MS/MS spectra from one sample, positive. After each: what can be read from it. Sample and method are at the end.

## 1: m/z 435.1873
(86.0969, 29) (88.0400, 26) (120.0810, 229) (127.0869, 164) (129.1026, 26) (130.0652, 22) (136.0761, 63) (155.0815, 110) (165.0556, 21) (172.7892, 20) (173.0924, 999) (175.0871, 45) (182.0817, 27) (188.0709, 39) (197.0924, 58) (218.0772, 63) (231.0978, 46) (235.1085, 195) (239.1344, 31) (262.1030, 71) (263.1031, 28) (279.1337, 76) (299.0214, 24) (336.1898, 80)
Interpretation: Ion C20H27N4O7+, likely [M+H]+ of C20H26N4O7; structure open. A better scan would help confirm this. RT = 2.0 min.
Peaks: 120.0810: C8H10N+; 127.0869: C6H11N2O+; 136.0761: C8H10NO+; 155.0815: C7H11N2O2+; 173.0924: C7H13N2O3+; 175.0871: C10H11N2O+; 197.0924: C9H13N2O3+; 218.0772: C7H12N3O5+; 231.0978: C9H15N2O5+; 235.1085: C12H15N2O3+; 262.1030: C9H16N3O6+; 279.1337: C14H19N2O4+
Candidates for C20H26N4O7 [M+H]+, with the chance of each: 14% NC(CC(=O)O)C(=O)NCC(=O)N1CCCC1C(=O)NC(Cc1ccccc1)C(=O)O (in silico); 86% not listed

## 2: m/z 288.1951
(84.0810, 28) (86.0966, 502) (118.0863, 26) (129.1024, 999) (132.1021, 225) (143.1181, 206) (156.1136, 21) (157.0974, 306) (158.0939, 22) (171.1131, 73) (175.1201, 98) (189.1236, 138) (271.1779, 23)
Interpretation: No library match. No formula scored well. Small ions: 132.1021 C6H14NO2+, 86.0966 C5H12N+. RT = 2.0 min

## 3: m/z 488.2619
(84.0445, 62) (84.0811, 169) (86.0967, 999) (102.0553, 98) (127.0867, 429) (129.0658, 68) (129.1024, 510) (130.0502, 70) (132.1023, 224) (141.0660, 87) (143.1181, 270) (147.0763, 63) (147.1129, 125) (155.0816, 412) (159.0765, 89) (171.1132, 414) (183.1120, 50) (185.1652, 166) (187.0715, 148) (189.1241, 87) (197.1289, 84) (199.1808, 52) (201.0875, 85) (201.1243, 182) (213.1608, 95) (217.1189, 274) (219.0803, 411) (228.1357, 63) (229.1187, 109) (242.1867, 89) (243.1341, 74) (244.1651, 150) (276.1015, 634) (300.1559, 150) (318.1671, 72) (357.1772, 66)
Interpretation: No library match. No formula scored well. Small ions: 171.1132 C8H15N2O2+, 159.0765 C6H11N2O3+, 155.0816 C7H11N2O2+, 147.1129 C6H15N2O2+, 147.0763 C5H11N2O3+, 143.1181 C7H15N2O+, 141.0660 C6H9N2O2+, 132.1023 C6H14NO2+, 130.0502 C5H8NO3+, 129.1024 C6H13N2O+, 129.0658 C5H9N2O2+, 127.0867 C6H11N2O+, 102.0553 C4H8NO2+, 86.0967 C5H12N+, 84.0811 C5H10N+, 84.0445 C4H6NO+. RT = 1.9 min

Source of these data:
Species: Bacillus subtilis
Mass spectrometer: Q Exactive
Study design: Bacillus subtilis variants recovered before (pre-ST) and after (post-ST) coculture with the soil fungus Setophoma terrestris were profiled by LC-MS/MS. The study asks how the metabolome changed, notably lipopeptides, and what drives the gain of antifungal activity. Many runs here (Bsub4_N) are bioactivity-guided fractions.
Dataset: Bacillus-Fungus interaction IV
Accession: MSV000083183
